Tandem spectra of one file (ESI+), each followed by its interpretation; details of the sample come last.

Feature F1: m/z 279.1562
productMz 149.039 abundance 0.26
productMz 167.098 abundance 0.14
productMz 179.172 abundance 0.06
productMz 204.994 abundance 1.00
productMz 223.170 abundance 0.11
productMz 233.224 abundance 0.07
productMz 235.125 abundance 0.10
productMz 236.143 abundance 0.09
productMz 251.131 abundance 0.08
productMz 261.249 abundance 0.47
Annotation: Ion formula C16H23O4+; adduct and structure open. A better scan would help confirm this. Some main peaks are unassigned, so the spectrum may be mixed. RT 1687 s.

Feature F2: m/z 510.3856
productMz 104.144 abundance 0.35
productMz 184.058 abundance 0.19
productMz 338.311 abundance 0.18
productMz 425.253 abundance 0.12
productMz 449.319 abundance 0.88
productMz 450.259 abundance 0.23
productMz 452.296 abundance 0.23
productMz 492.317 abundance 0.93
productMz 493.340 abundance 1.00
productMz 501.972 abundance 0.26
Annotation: Ion formula C26H57NO6P+; adduct and structure open. A better scan would help confirm this. Some main peaks are unassigned, so the spectrum may be mixed. RT 1697 s.

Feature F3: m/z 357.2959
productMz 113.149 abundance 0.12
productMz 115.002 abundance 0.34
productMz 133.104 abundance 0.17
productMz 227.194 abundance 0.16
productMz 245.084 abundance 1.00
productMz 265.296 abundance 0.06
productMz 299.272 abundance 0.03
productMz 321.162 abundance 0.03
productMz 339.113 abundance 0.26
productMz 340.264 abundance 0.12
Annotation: Ion formula probably C21H41O4+. A better scan would help confirm this. Some main peaks are unassigned, so the spectrum may be mixed. RT 1701 s.

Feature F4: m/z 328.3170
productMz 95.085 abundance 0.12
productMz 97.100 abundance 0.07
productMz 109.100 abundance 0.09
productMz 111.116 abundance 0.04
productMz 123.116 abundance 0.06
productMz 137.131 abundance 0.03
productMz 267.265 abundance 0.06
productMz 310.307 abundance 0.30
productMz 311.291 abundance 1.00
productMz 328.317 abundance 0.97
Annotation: Likely NAE 18:0, CCCCCCCCCCCCCCCCCC(=O)NCCO or a close isomer (C20H41NO2, [M+H]+). Likely class: Organonitrogen compounds. RT 1706 s.
Peaks:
  95.085: C7H11+
  97.100: C7H13+
  109.100: C8H13+
  111.116: C8H15+
  123.116: C9H15+
  267.265: C18H35O+ (C2H7NO lost)
  310.307: C20H40NO+ (H2O lost)
  311.291: C20H39O2+ (NH3 lost)
  328.317: C20H42NO2+ (precursor)
Chance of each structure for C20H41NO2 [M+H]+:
  0.70 NAE 18:0, CCCCCCCCCCCCCCCCCC(=O)NCCO
  0.30 none of these

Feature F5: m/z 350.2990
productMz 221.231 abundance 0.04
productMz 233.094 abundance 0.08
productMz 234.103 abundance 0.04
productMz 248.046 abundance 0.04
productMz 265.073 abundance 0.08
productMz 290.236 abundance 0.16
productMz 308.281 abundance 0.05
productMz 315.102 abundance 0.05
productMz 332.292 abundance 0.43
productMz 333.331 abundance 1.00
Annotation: Ion formula probably C20H41NNaO2+. This ion alone may not settle the call. RT 1712 s.

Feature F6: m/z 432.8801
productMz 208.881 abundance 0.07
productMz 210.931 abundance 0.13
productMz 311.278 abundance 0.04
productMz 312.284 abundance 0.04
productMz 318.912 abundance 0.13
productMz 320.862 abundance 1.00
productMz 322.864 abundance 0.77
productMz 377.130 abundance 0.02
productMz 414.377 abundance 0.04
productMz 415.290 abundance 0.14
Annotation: Likely inorganic or metal-containing ion. A better scan would help confirm this. RT 1718 s.

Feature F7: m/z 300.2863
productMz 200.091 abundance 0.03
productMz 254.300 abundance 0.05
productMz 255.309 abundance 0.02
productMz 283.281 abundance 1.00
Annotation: Ion formula probably C18H38NO2+. A better scan would help confirm this. Some main peaks are unassigned, so the spectrum may be mixed. RT 1720 s.

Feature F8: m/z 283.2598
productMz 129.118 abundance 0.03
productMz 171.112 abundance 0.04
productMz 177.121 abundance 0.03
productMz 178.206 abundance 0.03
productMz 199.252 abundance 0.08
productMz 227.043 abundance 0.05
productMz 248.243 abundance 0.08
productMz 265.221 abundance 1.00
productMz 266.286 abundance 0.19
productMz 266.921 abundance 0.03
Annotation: Ion formula C18H35O2+; adduct and structure open. A better scan would help confirm this. Some main peaks are unassigned, so the spectrum may be mixed. RT 1720 s.

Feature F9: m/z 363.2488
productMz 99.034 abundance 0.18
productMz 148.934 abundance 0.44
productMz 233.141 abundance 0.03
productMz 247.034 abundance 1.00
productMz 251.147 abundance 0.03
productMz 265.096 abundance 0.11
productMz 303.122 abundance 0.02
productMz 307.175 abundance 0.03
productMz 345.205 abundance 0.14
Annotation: Ion formula probably C22H35O4+. A better scan would help confirm this. Some main peaks are unassigned, so the spectrum may be mixed. RT 1723 s.

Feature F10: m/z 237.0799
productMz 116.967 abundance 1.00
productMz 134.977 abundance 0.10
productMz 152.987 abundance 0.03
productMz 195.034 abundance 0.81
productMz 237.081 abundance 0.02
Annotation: Likely calcium adduct ion: CaC8H21O3S+. RT 1748 s.

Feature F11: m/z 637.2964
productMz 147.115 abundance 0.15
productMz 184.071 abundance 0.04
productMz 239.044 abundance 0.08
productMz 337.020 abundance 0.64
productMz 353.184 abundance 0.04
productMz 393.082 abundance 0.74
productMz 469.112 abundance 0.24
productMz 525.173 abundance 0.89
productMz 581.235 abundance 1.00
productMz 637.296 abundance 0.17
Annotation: Ion formula probably C33H51O8P2+. Likely class: Organic phosphoric acids and derivatives. RT 1751 s.
Peaks:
  147.115: C11H15+
  239.044: C11H12O4P+
  337.020: C11H15O8P2+
  353.184: C19H30O4P+
  393.082: C15H23O8P2+
  469.112: C21H27O8P2+ (C12H24 lost)
  525.173: C25H35O8P2+ (C8H16 lost)
  581.235: C29H43O8P2+ (C4H8 lost)
  637.296: C33H51O8P2+ (precursor)
Chance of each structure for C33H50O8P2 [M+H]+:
  0.17 CC(C)(C)c1ccc(OP2(=O)OCC3(CO2)COP(=O)(Oc2ccc(C(C)(C)C)cc2C(C)(C)C)OC3)c(C(C)(C)C)c1
  0.83 none of these

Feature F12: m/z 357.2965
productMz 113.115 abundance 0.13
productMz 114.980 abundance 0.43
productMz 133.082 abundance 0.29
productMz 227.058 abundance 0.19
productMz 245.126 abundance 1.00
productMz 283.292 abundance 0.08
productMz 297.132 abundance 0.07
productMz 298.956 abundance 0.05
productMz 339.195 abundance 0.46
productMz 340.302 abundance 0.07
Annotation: Ion formula probably C21H41O4+. A better scan would help confirm this. Some main peaks are unassigned, so the spectrum may be mixed. RT 1767 s.

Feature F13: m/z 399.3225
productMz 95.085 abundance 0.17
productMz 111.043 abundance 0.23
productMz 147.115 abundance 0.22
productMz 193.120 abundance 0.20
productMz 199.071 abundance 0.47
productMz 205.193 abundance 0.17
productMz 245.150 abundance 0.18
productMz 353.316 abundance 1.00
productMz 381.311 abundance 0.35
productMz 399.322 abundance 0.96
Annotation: Ion formula probably C27H43O2+. RT 1768 s.
Peaks:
  95.085: C7H11+
  111.043: C6H7O2+
  147.115: C11H15+
  193.120: C12H17O2+
  205.193: C15H25+ (C12H18O2 lost)
  245.150: C16H21O2+ (C11H22 lost)
  353.316: C26H41+ (CH2O2 lost)
  381.311: C27H41O+ (H2O lost)
  399.322: C27H43O2+ (precursor)

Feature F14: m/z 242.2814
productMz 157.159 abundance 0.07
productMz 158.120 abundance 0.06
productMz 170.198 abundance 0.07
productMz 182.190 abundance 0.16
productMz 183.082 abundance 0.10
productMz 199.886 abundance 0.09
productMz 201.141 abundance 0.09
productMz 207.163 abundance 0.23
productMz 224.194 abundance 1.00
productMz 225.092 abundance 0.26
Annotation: Ion formula probably C16H36N+. A better scan would help confirm this. Some main peaks are unassigned, so the spectrum may be mixed. RT 1774 s.

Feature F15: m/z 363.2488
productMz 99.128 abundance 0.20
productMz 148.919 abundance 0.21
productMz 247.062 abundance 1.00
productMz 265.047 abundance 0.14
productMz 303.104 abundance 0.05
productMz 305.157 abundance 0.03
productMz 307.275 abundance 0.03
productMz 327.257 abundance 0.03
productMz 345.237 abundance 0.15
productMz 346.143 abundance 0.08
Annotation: Ion formula C22H35O4+; adduct and structure open. A better scan would help confirm this. Some main peaks are unassigned, so the spectrum may be mixed. RT 1785 s.

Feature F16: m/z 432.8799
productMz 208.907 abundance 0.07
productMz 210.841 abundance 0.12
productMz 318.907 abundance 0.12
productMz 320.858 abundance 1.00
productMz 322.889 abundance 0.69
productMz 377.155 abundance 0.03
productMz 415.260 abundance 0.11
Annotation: Likely inorganic or metal-containing ion. A better scan would help confirm this. RT 1790 s.

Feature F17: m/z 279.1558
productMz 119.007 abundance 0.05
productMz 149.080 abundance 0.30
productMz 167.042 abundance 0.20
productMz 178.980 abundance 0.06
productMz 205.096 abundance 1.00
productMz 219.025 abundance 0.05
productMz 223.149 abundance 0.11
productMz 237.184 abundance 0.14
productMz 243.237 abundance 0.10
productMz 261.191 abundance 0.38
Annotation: Ion formula probably C16H23O4+. A better scan would help confirm this. Some main peaks are unassigned, so the spectrum may be mixed. RT 1791 s.

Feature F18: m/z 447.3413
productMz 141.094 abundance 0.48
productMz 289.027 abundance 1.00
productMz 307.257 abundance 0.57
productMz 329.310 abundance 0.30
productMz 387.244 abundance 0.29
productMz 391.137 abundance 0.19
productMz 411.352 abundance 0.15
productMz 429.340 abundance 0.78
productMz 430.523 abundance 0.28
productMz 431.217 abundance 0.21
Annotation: Ion formula probably C28H47O4+. A better scan would help confirm this. Some main peaks are unassigned, so the spectrum may be mixed. RT 1793 s.

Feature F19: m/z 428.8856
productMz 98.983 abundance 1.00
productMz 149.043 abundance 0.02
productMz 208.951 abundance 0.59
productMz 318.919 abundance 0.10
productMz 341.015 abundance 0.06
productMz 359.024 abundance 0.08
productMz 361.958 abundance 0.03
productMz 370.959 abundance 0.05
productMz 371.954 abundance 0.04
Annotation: Ion formula C9H16Cl6O4P+; adduct and structure open. RT 1804 s.

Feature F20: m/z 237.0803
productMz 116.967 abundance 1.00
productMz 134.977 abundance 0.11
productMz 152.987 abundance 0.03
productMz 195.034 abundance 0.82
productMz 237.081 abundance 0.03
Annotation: Likely calcium adduct ion: CaC8H21O3S+. RT 1812 s.

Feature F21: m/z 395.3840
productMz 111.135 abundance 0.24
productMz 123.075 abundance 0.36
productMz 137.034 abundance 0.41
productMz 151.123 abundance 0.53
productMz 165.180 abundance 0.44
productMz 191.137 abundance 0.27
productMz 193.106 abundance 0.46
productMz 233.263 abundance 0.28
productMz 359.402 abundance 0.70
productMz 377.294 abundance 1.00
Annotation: Ion formula C26H51O2+; adduct and structure open. A better scan would help confirm this. Some main peaks are unassigned, so the spectrum may be mixed. RT 1814 s.

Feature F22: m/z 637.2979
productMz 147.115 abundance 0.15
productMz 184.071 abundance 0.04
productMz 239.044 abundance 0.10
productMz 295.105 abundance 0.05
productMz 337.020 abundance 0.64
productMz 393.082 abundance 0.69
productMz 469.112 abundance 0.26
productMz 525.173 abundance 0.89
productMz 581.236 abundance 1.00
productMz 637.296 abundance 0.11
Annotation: Ion formula probably C33H51O8P2+. RT 1814 s.
Peaks:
  147.115: C11H15+
  239.044: C11H12O4P+
  295.105: C15H20O4P+
  337.020: C11H15O8P2+
  393.082: C15H23O8P2+
  469.112: C21H27O8P2+ (C12H24 lost)
  525.173: C25H35O8P2+ (C8H16 lost)
  581.236: C29H43O8P2+ (C4H8 lost)
  637.296: C33H51O8P2+ (precursor)
Chance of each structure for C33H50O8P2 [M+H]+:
  0.28 CC(C)(C)c1ccc(OP2(=O)OCC3(CO2)COP(=O)(Oc2ccc(C(C)(C)C)cc2C(C)(C)C)OC3)c(C(C)(C)C)c1
  0.72 none of these

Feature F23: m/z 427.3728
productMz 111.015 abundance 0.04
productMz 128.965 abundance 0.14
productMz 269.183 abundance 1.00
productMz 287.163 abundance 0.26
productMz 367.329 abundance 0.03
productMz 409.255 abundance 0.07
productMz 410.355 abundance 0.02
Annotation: Ion formula C26H51O4+; adduct and structure open. A better scan would help confirm this. Some main peaks are unassigned, so the spectrum may be mixed. RT 1817 s.

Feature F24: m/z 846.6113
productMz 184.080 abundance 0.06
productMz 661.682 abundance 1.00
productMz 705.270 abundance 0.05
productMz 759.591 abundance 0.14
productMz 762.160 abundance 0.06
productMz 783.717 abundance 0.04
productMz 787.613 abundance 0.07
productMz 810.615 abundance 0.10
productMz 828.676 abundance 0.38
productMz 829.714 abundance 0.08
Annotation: Ion formula probably C46H89NO10P+. A better scan would help confirm this. RT 1825 s.

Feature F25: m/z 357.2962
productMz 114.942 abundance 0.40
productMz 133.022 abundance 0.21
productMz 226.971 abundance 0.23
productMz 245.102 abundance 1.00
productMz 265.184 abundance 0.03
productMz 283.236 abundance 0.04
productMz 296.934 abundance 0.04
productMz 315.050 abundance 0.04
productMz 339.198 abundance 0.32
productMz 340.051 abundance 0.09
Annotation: Ion formula probably C21H41O4+. A better scan would help confirm this. Some main peaks are unassigned, so the spectrum may be mixed. RT 1829 s.

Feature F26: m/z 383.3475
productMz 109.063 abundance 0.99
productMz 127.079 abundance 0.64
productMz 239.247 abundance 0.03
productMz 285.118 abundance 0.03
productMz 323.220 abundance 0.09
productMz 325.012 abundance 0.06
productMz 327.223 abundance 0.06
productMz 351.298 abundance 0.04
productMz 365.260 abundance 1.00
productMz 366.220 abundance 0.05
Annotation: Ion formula C24H47O3+; adduct and structure open. A better scan would help confirm this. Some main peaks are unassigned, so the spectrum may be mixed. RT 1830 s.

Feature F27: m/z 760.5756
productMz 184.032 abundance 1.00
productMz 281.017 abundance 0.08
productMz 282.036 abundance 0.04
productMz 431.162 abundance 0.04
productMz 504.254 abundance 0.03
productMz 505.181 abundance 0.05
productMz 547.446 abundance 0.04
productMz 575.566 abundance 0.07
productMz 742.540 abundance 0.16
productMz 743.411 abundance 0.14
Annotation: Ion formula probably C42H83NO8P+. A better scan would help confirm this. RT 1831 s.

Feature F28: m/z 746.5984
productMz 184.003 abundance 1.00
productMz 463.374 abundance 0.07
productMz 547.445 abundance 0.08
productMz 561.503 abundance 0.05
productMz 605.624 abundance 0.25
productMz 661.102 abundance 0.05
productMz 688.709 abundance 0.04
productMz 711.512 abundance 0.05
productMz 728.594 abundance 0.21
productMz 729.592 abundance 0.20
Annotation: Ion formula probably C42H85NO7P+. RT 1832 s.

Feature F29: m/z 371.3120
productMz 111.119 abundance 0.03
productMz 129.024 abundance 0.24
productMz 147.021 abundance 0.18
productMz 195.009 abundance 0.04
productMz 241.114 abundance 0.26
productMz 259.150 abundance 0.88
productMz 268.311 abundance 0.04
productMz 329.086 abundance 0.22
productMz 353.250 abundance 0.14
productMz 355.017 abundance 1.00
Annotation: Ion formula C22H43O4+; adduct and structure open. A better scan would help confirm this. Some main peaks are unassigned, so the spectrum may be mixed. RT 1838 s.

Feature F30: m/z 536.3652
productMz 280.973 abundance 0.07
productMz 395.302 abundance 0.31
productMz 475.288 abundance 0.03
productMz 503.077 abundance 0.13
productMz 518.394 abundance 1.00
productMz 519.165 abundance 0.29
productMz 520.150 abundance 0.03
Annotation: Ion formula C27H55NO7P+; adduct and structure open. A better scan would help confirm this. Some main peaks are unassigned, so the spectrum may be mixed. RT 1846 s.

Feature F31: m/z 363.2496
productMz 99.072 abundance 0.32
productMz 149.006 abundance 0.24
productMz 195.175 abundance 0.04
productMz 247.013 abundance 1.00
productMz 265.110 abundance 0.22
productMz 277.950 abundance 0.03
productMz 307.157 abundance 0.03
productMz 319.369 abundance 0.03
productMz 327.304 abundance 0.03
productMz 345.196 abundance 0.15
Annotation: Ion formula C22H35O4+; adduct and structure open. A better scan would help confirm this. Some main peaks are unassigned, so the spectrum may be mixed. RT 1851 s.

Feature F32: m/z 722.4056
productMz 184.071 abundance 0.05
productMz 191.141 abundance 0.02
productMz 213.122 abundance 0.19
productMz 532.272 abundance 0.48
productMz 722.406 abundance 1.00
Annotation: [M+Na]+ of C42H57N3O6; best candidate, uncertain: Antioxidant TH-1790, Cc1cc(C(C)(C)C)c(O)c(C)c1Cn1c(=O)n(Cc2c(C)cc(C(C)(C)C)c(O)c2C)c(=O)n(Cc2c(C)cc(C(C)(C)C)c(O)c2C)c1=O. RT 1852 s.
Peaks:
  184.071: C10H11NNaO+
  191.141: C13H19O+
  213.122: C13H18NaO+
  532.272: C29H39N3NaO5+ (C13H18O lost)
  722.406: C42H57N3NaO6+ (precursor)
Chance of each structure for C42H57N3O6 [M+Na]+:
  0.57 Antioxidant TH-1790, Cc1cc(C(C)(C)C)c(O)c(C)c1Cn1c(=O)n(Cc2c(C)cc(C(C)(C)C)c(O)c2C)c(=O)n(Cc2c(C)cc(C(C)(C)C)c(O)c2C)c1=O
  0.04 CCc1cc(Cn2c(=O)n(Cc3cc(CC)c(O)c(C(C)(C)C)c3)c(=O)n(Cc3cc(CC)c(O)c(C(C)(C)C)c3)c2=O)cc(C(C)(C)C)c1O
  0.04 CC(C)c1cc(Cn2c(=O)n(Cc3cc(C(C)C)c(O)c(C(C)C)c3)c(=O)n(Cc3cc(C(C)C)c(O)c(C(C)C)c3)c2=O)cc(C(C)C)c1O
  0.35 none of these

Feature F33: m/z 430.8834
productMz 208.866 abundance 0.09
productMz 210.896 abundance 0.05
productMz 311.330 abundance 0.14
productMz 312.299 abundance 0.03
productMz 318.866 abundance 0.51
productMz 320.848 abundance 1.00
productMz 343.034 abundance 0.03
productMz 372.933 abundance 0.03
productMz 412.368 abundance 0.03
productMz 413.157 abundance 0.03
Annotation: Likely inorganic or metal-containing ion. A better scan would help confirm this. RT 1866 s.

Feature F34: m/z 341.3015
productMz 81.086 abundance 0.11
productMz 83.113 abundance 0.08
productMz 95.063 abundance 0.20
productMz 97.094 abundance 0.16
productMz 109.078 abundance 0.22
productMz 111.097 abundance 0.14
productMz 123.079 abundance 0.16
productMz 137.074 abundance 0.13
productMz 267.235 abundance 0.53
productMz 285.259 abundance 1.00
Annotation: Ion formula probably C21H41O3+. A better scan would help confirm this. RT 1870 s.

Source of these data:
Organism: Homo sapiens
Mass spectrometer: LTQ Orbitrap Velos
Run details: time: 24 h; extract: MPLEx chloroform/methanol, organic phase (lipids); treatment: pandemic H1N1 influenza virus (Cal04); method: lipidomics LC-MS/MS, positive mode, C18 column, LTQ Orbitrap Velos; material: cultured lung cells, lipid extract; strain: Calu-3
Project: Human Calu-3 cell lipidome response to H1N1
